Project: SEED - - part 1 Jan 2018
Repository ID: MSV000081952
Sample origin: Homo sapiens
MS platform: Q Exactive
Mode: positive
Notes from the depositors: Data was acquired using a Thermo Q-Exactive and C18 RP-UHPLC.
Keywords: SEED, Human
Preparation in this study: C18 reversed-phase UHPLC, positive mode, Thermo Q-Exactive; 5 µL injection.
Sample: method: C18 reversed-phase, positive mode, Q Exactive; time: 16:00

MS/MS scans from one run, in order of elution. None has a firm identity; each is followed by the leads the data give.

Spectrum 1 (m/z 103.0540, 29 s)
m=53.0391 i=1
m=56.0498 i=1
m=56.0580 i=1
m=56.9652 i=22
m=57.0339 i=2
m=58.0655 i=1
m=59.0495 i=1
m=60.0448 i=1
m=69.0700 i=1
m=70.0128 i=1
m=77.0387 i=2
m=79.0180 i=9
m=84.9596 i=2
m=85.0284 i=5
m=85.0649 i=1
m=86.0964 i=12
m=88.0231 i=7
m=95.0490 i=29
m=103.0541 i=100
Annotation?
Low-mass fragments fit 77.0387 C6H5+.

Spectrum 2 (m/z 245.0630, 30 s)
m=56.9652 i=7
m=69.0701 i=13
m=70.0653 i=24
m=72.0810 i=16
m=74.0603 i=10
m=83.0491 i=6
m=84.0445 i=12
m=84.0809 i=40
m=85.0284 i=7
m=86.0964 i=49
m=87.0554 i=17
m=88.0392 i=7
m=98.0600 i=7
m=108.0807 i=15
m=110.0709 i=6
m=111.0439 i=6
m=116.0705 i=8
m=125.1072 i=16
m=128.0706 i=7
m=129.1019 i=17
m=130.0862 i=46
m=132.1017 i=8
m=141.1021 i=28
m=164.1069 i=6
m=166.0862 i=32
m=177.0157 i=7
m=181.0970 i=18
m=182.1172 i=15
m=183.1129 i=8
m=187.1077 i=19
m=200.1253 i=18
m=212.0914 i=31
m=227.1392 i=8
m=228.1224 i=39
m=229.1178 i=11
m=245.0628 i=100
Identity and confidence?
Low-mass fragments fit 110.0709 C5H8N3+, 98.0600 C5H8NO+, 88.0392 C3H6NO2+, 87.0554 C3H7N2O+, 85.0284 C4H5O2+, 84.0445 C4H6NO+, 83.0491 C5H7O+, 74.0603 C3H8NO+, 70.0653 C4H8N+.

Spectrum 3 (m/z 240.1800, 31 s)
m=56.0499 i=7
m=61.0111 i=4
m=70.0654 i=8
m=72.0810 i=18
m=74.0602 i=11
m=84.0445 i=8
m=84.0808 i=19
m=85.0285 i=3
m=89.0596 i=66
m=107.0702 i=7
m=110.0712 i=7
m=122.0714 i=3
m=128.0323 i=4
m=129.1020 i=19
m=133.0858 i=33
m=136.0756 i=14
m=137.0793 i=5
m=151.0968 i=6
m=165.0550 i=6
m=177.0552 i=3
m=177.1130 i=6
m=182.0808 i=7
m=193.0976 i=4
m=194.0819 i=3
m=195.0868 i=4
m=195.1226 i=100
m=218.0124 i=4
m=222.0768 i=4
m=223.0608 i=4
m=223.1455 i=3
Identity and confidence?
Ion C10H26NO5+, likely [M+NH4]+ of C10H22O5; structure open. This scan alone may not settle the call. (p = 0.91).
Fragment ions: 89.0596 = C4H9O2+ loss of C6H17NO3; 107.0702 = C4H11O3+ loss of C6H15NO2; 151.0968 = C6H15O4+ loss of C4H11NO; 177.1130 = C8H17O4+ loss of C2H9NO; 195.1226 = C8H19O5+ loss of C2H7N
Structure candidates for C10H22O5 [M+NH4]+, most likely first: 3,6,9,12-Tetraoxatetradecan-1-ol, CCOCCOCCOCCOCCO 0.46; not listed 0.54

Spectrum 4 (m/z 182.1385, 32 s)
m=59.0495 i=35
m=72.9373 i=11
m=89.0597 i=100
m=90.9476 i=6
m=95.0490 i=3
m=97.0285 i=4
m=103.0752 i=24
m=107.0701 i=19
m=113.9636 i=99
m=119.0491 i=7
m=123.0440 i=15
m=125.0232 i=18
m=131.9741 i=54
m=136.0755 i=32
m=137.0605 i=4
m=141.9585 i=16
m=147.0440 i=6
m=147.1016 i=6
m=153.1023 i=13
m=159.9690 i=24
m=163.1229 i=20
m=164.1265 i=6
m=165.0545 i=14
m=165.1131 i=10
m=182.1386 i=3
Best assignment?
Ion C7H20NO4+, likely [M+NH4]+ of C7H16O4; structure open. Much of the strong signal is not assigned to this ion.

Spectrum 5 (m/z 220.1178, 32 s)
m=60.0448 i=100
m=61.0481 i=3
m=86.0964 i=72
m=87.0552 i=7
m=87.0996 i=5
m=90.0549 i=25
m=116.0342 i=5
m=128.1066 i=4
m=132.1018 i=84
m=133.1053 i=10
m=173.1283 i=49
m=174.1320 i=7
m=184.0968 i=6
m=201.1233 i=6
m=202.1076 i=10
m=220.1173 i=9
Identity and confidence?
Tentatively pantothenic acid, CC(C)(CO)C(O)C(=O)NCCC(=O)O (C9H17NO5, [M+H]+). (p = 0.59).
Fragment ions: 60.0448 = C2H6NO+ loss of C7H12O4; 86.0964 = C5H12N+ loss of C4H6O5; 90.0549 = C3H8NO2+ loss of C6H10O3; 116.0342 = C4H6NO3+ loss of C5H12O2; 132.1018 = C6H14NO2+ loss of C3H4O3; 184.0968 = C9H14NO3+ loss of 2 H2O; 202.1076 = C9H16NO4+ loss of H2O; 220.1173 = C9H18NO5+ (precursor)
Structure candidates for C9H17NO5 [M+H]+, most likely first: pantothenic acid, CC(C)(CO)C(O)C(=O)NCCC(=O)O 0.59; not listed 0.41

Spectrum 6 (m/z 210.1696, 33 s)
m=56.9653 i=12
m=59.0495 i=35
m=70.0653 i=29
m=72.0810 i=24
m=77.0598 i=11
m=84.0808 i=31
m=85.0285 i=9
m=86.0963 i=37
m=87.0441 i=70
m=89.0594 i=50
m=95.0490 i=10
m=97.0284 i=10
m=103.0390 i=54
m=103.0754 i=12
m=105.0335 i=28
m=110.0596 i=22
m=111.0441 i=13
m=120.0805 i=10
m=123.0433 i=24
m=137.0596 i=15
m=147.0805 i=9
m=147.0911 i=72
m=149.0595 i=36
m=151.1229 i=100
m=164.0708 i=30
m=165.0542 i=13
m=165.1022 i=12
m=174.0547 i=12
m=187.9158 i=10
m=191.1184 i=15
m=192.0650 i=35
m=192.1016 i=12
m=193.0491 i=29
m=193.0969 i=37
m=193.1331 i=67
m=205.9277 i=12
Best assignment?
Tentative composition C9H24NO4+. This spectrum alone may not be enough to confirm it.

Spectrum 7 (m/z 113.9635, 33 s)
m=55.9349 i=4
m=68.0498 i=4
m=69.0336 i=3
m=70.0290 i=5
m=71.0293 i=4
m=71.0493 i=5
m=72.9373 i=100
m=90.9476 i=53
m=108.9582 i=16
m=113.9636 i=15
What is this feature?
Likely iron adduct ion: FeC2H4NO+. (p = 0.97)

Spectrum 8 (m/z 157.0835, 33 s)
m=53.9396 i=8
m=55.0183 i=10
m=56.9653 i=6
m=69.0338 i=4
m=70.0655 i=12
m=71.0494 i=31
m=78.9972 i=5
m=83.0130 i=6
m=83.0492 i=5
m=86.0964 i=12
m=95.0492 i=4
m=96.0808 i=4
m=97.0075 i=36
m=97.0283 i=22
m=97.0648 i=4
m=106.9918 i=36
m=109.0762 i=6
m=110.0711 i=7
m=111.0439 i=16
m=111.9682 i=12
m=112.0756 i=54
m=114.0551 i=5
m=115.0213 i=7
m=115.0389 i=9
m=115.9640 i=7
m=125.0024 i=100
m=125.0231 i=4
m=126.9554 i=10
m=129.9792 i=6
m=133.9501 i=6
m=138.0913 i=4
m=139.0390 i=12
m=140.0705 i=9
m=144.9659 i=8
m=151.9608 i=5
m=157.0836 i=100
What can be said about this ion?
Low-mass fragments fit 114.0551 C5H8NO2+, 112.0756 C6H10NO+, 111.0439 C6H7O2+, 110.0711 C5H8N3+, 109.0762 C6H9N2+, 97.0283 C5H5O2+, 83.0130 C4H3O2+.

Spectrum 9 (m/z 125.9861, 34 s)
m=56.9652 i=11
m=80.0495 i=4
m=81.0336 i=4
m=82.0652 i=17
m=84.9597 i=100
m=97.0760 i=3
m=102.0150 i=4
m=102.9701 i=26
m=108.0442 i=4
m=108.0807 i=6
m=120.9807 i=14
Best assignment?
Likely calcium adduct ion: CaC3H4NO2+. (p = 0.65)

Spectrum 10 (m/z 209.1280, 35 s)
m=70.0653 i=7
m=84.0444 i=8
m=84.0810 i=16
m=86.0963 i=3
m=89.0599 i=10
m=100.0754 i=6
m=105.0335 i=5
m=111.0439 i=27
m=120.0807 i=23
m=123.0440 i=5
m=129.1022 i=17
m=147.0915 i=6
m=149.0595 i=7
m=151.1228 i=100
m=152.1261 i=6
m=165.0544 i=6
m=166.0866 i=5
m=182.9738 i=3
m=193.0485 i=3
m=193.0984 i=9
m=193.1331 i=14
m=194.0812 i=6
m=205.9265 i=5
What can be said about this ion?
Tentative composition C11H17N2O2+. (p = 0.83).
Fragment ions: 70.0653 = C4H8N+ loss of C7H9NO2; 84.0444 = C4H6NO+ loss of C7H11NO; 84.0810 = C5H10N+ loss of C6H7NO2; 100.0754 = C5H10NO+ loss of C6H7NO; 105.0335 = C7H5O+ loss of C4H12N2O; 111.0439 = C6H7O2+ loss of C5H10N2; 120.0807 = C8H10N+ loss of C3H7NO2; 123.0440 = C7H7O2+ loss of C4H10N2; 129.1022 = C6H13N2O+ loss of C5H4O; 147.0915 = C9H11N2+ loss of C2H6O2; 149.0595 = C9H9O2+ loss of C2H8N2; 151.1228 = C9H15N2+ loss of C2H2O2; 166.0866 = C9H12NO2+ loss of C2H5N

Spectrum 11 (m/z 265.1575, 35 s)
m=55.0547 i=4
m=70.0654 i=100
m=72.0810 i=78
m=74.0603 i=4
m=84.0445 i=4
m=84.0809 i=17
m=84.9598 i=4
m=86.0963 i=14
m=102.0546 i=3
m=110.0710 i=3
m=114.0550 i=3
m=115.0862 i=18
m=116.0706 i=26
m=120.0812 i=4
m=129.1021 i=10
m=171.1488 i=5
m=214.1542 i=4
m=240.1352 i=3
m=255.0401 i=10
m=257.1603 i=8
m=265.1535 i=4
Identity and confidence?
Tentative formulas, best first: C11H25N2O3S+, score 0.17. Low-mass fragments fit 129.1021 C6H13N2O+, 116.0706 C5H10NO2+, 115.0862 C5H11N2O+, 86.0963 C5H12N+, 84.0809 C5H10N+, 72.0810 C4H10N+, 70.0654 C4H8N+.

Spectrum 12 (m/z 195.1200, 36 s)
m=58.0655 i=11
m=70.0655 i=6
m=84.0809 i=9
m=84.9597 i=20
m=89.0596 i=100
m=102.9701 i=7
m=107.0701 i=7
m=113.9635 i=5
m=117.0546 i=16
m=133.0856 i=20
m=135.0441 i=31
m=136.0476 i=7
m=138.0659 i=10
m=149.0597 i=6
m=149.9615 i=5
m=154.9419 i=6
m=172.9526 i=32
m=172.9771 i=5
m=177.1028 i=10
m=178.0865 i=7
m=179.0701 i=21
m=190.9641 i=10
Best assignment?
Low-mass fragments fit 84.0809 C5H10N+, 70.0655 C4H8N+.

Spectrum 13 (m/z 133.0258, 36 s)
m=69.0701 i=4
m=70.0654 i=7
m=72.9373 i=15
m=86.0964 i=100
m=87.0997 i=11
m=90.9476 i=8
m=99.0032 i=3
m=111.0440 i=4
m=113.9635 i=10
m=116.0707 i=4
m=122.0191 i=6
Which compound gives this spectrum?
Not annotated.

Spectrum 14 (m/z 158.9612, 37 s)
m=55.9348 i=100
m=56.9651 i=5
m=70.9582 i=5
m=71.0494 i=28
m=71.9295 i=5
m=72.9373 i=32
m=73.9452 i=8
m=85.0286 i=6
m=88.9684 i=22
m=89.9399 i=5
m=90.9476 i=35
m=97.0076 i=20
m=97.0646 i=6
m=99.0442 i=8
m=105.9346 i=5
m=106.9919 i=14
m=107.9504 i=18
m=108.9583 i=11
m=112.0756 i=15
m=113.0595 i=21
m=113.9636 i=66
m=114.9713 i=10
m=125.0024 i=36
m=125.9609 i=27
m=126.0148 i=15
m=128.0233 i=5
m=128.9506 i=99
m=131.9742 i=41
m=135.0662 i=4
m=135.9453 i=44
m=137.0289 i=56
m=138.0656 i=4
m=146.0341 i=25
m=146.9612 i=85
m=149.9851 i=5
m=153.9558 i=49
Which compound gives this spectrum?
Reads as inorganic or metal-containing ion. (p = 0.80)

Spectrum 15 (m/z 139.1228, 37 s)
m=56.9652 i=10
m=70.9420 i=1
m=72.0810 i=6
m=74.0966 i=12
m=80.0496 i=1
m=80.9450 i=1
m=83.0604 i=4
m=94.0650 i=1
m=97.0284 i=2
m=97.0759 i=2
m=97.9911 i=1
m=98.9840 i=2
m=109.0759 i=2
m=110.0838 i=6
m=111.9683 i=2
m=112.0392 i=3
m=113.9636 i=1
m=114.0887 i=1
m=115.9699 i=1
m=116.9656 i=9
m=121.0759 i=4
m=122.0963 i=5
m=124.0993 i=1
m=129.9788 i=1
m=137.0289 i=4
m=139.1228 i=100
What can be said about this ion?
Ion formula C8H15N2+; adduct and structure open.

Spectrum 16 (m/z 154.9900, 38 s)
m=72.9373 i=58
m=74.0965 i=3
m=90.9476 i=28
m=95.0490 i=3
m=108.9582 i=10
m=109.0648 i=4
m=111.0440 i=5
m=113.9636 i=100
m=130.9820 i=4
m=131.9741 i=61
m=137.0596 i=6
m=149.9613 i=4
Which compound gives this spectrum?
Reads as inorganic or metal-containing ion. (p = 0.80)
